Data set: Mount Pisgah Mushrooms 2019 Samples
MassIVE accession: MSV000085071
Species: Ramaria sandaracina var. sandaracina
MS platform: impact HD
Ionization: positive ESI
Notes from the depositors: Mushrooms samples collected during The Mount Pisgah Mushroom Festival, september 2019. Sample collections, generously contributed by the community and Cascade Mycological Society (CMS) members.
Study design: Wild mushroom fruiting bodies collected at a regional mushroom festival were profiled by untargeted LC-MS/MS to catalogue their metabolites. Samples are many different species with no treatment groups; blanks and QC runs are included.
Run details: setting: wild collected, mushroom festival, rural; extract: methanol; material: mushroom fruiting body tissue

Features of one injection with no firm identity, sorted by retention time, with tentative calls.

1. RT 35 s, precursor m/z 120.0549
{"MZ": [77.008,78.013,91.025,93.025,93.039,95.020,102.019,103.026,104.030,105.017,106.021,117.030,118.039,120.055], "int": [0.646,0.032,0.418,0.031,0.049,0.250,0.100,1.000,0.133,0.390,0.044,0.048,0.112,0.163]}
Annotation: Small ions: 118.039 C6H4N3+. No formula scored well. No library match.

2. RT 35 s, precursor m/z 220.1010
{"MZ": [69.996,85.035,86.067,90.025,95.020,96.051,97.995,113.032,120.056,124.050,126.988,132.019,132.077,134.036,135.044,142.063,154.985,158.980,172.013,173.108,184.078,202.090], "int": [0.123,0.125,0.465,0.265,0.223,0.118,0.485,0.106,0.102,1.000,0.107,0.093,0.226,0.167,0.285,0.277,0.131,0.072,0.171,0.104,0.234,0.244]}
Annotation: Losses from the precursor: H2O to 202.090. No formula scored well. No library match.

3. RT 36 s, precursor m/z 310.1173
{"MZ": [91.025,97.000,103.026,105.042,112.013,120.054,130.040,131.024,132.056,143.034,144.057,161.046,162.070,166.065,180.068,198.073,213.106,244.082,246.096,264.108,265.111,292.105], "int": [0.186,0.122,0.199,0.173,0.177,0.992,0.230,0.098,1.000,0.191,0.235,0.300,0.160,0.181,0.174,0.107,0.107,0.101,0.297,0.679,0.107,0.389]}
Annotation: No formula scored well. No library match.

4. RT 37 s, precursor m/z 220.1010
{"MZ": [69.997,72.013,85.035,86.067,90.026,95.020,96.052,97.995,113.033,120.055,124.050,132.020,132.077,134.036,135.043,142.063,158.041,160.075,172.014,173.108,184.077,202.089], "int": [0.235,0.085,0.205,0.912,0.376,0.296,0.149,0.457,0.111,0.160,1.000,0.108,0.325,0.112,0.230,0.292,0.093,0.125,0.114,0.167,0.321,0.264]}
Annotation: Losses from the precursor: H2O to 202.089. No formula scored well. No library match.

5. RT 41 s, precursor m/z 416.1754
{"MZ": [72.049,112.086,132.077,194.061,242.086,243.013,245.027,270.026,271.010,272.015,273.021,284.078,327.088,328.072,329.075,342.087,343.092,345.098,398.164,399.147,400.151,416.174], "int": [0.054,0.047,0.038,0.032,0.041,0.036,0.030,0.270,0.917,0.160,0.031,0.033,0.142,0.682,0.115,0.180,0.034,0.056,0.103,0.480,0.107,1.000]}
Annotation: Losses from the precursor: NH3 to 399.147, H2O to 398.164. Small ions: 112.086 C5H10N3+. No formula scored well. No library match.

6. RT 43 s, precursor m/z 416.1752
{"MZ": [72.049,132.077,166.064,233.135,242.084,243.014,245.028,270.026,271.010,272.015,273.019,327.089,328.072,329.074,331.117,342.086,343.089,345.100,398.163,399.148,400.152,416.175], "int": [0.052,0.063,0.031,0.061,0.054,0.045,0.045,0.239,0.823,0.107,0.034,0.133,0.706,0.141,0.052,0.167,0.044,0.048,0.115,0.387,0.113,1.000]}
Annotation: Losses from the precursor: NH3 to 399.148, H2O to 398.163. No formula scored well. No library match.

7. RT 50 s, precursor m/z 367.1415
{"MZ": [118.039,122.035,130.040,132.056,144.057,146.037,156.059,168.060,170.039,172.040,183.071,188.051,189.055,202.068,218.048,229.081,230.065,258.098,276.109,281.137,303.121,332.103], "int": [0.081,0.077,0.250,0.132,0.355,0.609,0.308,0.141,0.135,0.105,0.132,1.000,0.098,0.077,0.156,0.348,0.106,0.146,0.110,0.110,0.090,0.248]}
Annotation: Losses from the precursor: H2O + NH3 to 332.103. Small ions: 122.035 C5H4N3O+, 118.039 C6H4N3+. No formula scored well. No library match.

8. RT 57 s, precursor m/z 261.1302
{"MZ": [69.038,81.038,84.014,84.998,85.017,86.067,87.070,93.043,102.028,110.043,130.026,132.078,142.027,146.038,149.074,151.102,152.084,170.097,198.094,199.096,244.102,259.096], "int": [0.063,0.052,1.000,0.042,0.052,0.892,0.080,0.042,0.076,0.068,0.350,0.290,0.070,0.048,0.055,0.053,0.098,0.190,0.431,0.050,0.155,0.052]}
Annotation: Losses from the precursor: NH3 to 244.102. No formula scored well. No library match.

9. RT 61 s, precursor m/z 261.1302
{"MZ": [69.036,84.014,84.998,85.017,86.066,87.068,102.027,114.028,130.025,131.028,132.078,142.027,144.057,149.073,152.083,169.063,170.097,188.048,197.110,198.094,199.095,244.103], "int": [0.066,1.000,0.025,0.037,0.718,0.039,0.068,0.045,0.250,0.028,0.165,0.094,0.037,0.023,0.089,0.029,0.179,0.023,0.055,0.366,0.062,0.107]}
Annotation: Losses from the precursor: NH3 to 244.103. No formula scored well. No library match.

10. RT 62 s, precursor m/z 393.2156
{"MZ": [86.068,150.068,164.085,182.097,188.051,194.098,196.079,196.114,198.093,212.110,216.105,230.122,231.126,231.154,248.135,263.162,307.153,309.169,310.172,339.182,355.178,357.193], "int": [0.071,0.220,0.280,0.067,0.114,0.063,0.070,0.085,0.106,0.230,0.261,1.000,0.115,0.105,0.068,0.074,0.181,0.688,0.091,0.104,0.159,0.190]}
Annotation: Losses from the precursor: 2 H2O to 357.193, 3 H2O to 339.182. No formula scored well. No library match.

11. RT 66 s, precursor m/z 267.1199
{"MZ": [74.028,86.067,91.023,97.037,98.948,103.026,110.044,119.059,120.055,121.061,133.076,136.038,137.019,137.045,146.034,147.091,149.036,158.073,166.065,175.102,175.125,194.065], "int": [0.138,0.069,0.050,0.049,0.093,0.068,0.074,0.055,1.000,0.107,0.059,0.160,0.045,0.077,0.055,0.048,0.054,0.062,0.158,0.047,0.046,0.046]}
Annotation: Small ions: 120.055 C6H6N3+. No formula scored well. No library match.

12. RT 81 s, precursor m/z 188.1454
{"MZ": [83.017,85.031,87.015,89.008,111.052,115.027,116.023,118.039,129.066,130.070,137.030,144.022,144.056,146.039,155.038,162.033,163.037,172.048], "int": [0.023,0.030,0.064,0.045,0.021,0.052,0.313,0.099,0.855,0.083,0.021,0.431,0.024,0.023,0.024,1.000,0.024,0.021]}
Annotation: No formula scored well. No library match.

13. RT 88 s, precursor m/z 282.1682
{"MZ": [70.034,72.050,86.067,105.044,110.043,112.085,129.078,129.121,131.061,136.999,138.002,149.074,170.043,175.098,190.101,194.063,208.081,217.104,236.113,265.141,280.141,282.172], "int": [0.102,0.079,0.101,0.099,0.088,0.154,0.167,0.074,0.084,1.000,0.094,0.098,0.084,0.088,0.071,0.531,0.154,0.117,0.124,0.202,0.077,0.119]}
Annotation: Losses from the precursor: NH3 to 265.141. No formula scored well. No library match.

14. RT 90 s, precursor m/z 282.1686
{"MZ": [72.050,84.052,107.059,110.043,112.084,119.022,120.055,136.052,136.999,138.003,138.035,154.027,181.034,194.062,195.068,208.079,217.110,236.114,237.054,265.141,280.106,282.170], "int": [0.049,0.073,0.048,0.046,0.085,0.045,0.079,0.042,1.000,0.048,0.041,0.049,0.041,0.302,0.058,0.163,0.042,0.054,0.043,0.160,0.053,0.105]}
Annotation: Losses from the precursor: NH3 to 265.141. Small ions: 120.055 C6H6N3+. No formula scored well. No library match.

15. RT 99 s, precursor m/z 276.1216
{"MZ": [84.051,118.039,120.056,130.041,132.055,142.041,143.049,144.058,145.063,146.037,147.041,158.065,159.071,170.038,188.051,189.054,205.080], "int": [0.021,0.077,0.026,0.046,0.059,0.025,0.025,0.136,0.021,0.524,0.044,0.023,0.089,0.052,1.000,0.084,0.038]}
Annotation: Small ions: 132.055 C7H6N3+, 118.039 C6H4N3+. No formula scored well. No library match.

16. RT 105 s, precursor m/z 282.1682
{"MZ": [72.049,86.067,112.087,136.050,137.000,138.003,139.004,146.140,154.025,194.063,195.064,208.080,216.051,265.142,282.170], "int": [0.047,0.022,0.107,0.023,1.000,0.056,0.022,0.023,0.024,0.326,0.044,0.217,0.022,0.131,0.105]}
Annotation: Losses from the precursor: NH3 to 265.142. Small ions: 112.087 C5H10N3+. No formula scored well. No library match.

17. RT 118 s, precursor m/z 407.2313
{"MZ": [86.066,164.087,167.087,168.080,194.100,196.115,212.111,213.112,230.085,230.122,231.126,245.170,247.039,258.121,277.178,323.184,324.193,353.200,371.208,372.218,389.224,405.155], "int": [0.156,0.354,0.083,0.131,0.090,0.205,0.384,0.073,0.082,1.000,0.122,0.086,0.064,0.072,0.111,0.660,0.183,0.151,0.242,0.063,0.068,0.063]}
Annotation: Losses from the precursor: 2 H2O to 371.208, 3 H2O to 353.200. No formula scored well. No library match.

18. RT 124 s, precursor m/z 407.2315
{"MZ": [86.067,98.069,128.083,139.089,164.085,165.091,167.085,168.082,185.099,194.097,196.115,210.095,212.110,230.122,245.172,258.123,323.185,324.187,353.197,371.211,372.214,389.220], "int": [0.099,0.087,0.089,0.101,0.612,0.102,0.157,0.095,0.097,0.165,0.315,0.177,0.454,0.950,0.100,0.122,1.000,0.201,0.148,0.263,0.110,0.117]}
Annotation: Losses from the precursor: H2O to 389.220. No formula scored well. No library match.

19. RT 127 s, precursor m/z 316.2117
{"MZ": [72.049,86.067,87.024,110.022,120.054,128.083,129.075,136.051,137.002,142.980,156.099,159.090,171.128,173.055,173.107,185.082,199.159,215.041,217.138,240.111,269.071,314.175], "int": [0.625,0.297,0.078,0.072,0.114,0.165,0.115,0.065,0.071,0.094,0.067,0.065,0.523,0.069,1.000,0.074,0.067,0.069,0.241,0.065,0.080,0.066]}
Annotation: Small ions: 173.107 C11H13N2+. No formula scored well. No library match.

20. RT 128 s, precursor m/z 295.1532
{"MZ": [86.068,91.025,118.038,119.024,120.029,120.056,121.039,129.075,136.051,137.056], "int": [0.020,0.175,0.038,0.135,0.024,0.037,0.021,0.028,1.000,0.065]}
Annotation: Ranked ion formulas (unconfirmed): C15H20N4NaO+ (72% of fragment height). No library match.

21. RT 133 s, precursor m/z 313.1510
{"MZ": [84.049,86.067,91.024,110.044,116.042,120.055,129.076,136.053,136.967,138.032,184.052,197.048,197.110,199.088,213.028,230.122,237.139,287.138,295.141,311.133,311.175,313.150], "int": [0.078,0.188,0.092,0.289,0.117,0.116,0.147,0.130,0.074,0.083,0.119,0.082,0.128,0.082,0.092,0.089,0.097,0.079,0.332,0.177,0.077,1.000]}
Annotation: Losses from the precursor: H2O to 295.141. Small ions: 120.055 C6H6N3+. No formula scored well. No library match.

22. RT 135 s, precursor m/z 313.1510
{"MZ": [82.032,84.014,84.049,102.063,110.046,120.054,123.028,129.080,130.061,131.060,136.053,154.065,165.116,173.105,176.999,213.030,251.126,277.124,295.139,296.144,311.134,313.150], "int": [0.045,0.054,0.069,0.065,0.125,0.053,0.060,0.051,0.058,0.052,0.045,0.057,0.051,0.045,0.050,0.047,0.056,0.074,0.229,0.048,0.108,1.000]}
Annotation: Losses from the precursor: H2O to 295.139. Small ions: 131.060 C8H7N2+. No formula scored well. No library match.
